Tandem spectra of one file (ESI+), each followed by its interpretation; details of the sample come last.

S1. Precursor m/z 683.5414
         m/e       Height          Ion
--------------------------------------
    133.0870            4
    147.1137            3
    170.0263            4
    184.0774            3
    184.9819            3
    278.1323            3
    296.0526            4
    317.1007            4
    341.3021            3
    353.2641          100 C19H38NaO4+
    354.2653           22
    354.3256            5
    355.2648            5  C24H35O2+
    356.2657            5
    439.2355            3
    458.2219            4
    495.2654           10
    496.2712            5
    551.3248            6
    552.3258            7
    552.3841            4
    576.3830            3
    596.4222            3
    608.3854            3
    609.3987            4
    663.4507            5
    663.5099            5
    664.4529            9
What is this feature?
Ion formula C38H76NaO8+; adduct and structure open. This scan alone may not settle the call. It comes off at 505 s.

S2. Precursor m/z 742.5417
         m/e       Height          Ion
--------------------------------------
    109.1015           11     C8H13+
    111.1145            6
    119.0899            6
    136.1180            6
    147.1107            5
    161.1307            5    C12H17+
    164.0038            6
    176.9890            5
    177.0658            5  C7H14O3P+
    184.0710          100
    185.0861            5
    191.1761            5
    261.2215            5   C18H29O+
    263.2354            8   C18H31O+
    308.2912            7  C20H38NO+
    387.2612            5
    553.0909            5
    577.5182            5 C37H69O4+ loss of C4H8NO4P
    599.5042           14 C39H67O4+ loss of C2H10NO4P
    601.5204           30 C39H69O4+ loss of C2H8NO4P
    602.5249            9
    603.5352           19 C39H71O4+ loss of C2H6NO4P
    604.5389            7
    605.5477           34 C39H73O4+ loss of C2H4NO4P
    683.4909            7
    684.5114            5
    685.4363            5
    740.5144            8
What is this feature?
Ion formula probably C41H77NO8P+. It comes off at 517 s.

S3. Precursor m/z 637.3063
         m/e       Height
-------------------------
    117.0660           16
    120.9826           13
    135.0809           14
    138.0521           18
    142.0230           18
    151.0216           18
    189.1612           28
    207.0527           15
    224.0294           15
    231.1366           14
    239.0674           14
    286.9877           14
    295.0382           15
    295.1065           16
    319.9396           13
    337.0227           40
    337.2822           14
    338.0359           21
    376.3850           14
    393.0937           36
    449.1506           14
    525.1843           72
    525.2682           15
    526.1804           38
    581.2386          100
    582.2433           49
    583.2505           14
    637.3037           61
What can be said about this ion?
Precursor loses C4H8 to 581.2386. By mass alone: 135.0809 C9H11O+. Formula: undetermined. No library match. It comes off at 519 s.

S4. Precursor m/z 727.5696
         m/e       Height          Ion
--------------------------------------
     86.0910           15
     89.1013           14
    133.0918           24
    184.0712          100
    275.1929           18
    339.2900           38
    357.1903           15 C17H30N2O4P+
    361.2745           17
    362.2690           14 C22H36NO3+
    362.3030           15 C23H40NO2+
    369.3751           16
    535.4718           21
    542.4888           44 C36H64NO2+ loss of C5H16NO4P
    543.4937           15
    544.5048           23 C36H66NO2+ loss of C5H14NO4P
    587.5364           18
    588.5499           16
    590.5516           16 C38H72NO3+ loss of C3H8NO3P
    659.3297           15
    666.4811           36
    667.4685           17
    668.5008           21 C38H71NO6P+ loss of C3H9N
    669.5022           18
    685.4351           60
    685.5919           15
    686.4308           31
    687.4341           20
    727.5649           21 C41H80N2O6P+ precursor
What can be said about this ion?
A weak lead: SM 36:3;O2, C41H79N2O6P, [M+H]+. This scan alone may not settle the call. It comes off at 522 s.

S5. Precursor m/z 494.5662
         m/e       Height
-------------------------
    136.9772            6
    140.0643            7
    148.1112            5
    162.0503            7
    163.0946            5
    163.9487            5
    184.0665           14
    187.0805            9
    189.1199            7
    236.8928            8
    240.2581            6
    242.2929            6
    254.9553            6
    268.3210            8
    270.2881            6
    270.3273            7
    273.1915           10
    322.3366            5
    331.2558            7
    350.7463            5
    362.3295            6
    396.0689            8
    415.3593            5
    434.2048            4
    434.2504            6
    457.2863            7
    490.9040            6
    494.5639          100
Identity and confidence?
Ion formula probably C34H72N+. This scan alone may not settle the call. It comes off at 522 s.

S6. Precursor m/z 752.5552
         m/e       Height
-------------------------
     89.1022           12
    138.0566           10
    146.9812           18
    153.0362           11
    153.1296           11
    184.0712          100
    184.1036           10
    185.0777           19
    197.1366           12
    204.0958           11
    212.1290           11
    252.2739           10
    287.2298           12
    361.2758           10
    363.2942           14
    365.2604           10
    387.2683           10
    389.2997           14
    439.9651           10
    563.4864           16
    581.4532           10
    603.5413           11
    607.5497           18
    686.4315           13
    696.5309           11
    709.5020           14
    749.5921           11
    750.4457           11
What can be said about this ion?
Ion formula probably C43H79NO7P+. It comes off at 529 s.

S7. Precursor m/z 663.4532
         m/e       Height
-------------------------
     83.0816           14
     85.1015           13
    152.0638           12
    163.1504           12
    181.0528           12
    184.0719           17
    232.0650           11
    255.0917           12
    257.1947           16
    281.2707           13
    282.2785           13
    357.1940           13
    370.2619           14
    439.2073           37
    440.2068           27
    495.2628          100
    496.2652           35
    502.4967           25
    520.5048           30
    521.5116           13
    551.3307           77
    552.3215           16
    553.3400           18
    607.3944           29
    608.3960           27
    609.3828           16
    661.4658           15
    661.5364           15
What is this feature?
Tentatively Tris(2,4-di-tert-butylphenyl)phosphate, CC(C)(C)c1ccc(OP(=O)(Oc2ccc(C(C)(C)C)cc2C(C)(C)C)Oc2ccc(C(C)(C)C)cc2C(C)(C)C)c(C(C)(C)C)c1 or a related isomer (C42H63O4P, [M+H]+). It comes off at 543 s.

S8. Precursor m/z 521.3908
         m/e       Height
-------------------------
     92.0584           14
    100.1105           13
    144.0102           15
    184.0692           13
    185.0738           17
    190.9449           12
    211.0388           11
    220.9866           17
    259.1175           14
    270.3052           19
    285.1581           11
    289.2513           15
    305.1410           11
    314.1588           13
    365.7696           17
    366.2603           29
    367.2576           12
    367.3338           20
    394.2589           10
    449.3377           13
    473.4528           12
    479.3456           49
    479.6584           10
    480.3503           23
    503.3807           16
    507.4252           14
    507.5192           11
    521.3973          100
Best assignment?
Precursor loses H2O to 503.3807, C3H6 to 479.3456. By mass alone: 100.1105 C6H14N+. Formula: undetermined. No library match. It comes off at 543 s.

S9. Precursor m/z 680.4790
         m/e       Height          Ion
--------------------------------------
    184.0742           22
    189.0054           11
    211.0508           10 C10H12O3P+
    233.1660            9
    269.1687           12
    272.2563            9
    309.1795            9
    341.9053            9
    439.2086           18
    454.0663           11
    480.2821           12
    495.2645           75 C30H40O4P+ loss of C12H27N
    495.7617            9
    496.2664           18
    497.2727           17
    548.8121           11
    551.3290          100 C34H48O4P+ loss of C8H19N
    552.3304           46
    607.3912           89 C38H56O4P+ loss of C4H11N
    607.5056           19
    608.3942           37
    609.3945           10
    621.3754           10
    663.4570           59 C42H64O4P+ loss of NH3
    664.4602           33
    665.4619           14
    666.6349           10
    678.5129           10
What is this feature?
Ion formula probably C42H67NO4P+. Likely class: Organic phosphoric acids and derivatives. It comes off at 546 s.

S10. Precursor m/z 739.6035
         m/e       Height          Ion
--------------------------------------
    100.0927            4
    113.0930            4
    164.0056           14
    184.0696           18
    185.0736           11
    186.0761            4
    239.2396            4
    264.2664            7
    363.1630            3
    381.2969          100
    382.3000           29
    383.3027            8
    385.2276            4
    385.3115            3
    480.3213            4
    556.4947            5
    558.4807           10
    559.4885            9 C33H67O6+ loss of C9H17NaO2
    559.5359            3
    563.4994            3
    599.4987            6
    600.5087            7
    601.4099            4
    601.5233           10
    603.5322            7
    680.4981            5
    682.4802           17
    683.4880           15
Annotation?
Ion formula C42H84NaO8+; adduct and structure open. This scan alone may not settle the call. It comes off at 549 s.

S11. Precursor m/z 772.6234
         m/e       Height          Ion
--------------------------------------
    104.1039            5
    110.0665            7
    129.0455            5
    146.9780            6
    164.0125            5
    184.0715          100
    185.0753            9
    195.0018            5
    204.0841            5
    240.0950            4
    253.2378            5
    263.2315            5
    264.2676           24   C18H34N+
    282.2798            6  C18H36NO+
    441.2332            5
    562.5594            5
    574.5583           14
    575.5522            5
    577.5148            5 C37H69O4+ loss of C7H18NO3P
    592.5646           13 C38H74NO3+ loss of C6H13O4P
    593.5638           15 C42H73O+ loss of C2H14NO6P
    603.5260            6
    615.4865            6
    627.5391            5
    632.5661            8
    709.5092            5
    754.6279            5
    770.6042            5
What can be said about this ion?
Probably PC O-36:2, C44H86NO7P, as [M+H]+. It comes off at 556 s.

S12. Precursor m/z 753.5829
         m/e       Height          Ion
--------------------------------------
    104.1039            9
    110.1005            7
    124.9964            9   C4HN2O3+
    135.1155            8    C10H15+
    137.1333            9    C10H17+
    146.9805           15
    184.0711          100
    187.1461            7    C14H19+
    203.1863            9
    272.1119            8
    282.2856            7
    338.2795            8 C17H41NO3P+
    339.2784            8
    340.3008           10   C24H38N+
    349.2331            7
    361.2624            7
    549.4850            9
    567.0392            7
    570.5234           14 C38H68NO2+ loss of C5H14NO4P
    572.4745           11
    573.4820           13
    611.5473            8
    615.4904            9
    694.5091            8 C40H73NO6P+ loss of C3H9N
    695.5112           15 C39H72N2O6P+ loss of C4H10
    696.4837           11
    697.4707           14
    751.5211            7
Which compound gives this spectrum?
Ion formula probably C43H82N2O6P+. This scan alone may not settle the call. It comes off at 559 s.

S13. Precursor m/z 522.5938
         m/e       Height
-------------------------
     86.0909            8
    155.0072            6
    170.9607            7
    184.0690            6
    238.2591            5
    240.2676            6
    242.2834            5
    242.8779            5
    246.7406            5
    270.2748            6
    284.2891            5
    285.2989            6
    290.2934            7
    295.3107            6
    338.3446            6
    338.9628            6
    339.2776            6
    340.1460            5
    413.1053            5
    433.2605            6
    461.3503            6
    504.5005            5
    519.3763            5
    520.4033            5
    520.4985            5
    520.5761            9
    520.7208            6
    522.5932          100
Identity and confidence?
Ion formula probably C36H76N+. This scan alone may not settle the call. It comes off at 571 s.

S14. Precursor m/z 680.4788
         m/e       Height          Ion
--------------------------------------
    109.1033           10
    135.0782           11
    165.0475           11
    203.1405           10   C14H19O+
    233.0288           10
    264.2794            9
    320.3585           10
    355.9025            9
    383.1459           11
    419.2411           10
    426.3862            9
    460.2110           10
    489.4908           11
    495.2645           65 C30H40O4P+ loss of C12H27N
    496.2671           33
    515.3998           11
    537.4835           12
    551.3286          100 C34H48O4P+ loss of C8H19N
    552.3305           29
    577.7197           10
    607.3873           77 C38H56O4P+ loss of C4H11N
    608.3925           38
    608.4711            9
    608.5153           10
    609.3388            9
    663.4517           39 C42H64O4P+ loss of NH3
    664.4521           33 C41H63NO4P+ loss of CH4
    678.4905           16
Annotation?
Ion formula probably C42H67NO4P+. It comes off at 579 s.

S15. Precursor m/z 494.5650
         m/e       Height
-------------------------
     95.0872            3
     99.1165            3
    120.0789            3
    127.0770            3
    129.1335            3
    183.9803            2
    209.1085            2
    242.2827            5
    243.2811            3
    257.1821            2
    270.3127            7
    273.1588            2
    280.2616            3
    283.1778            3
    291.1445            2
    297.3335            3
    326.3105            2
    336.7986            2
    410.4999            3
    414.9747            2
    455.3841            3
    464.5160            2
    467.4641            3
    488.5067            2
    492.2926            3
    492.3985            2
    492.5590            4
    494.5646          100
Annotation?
Ion formula probably C34H72N+. It comes off at 581 s.

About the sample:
Organism listed for the study: Homo sapiens
Instrument: maXis
Preparation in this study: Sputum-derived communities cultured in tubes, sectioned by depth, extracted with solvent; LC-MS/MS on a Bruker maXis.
Run details: material: sputum culture section
Project: 3D WinCF Tubes
Tags: cystic fibrosis
Repository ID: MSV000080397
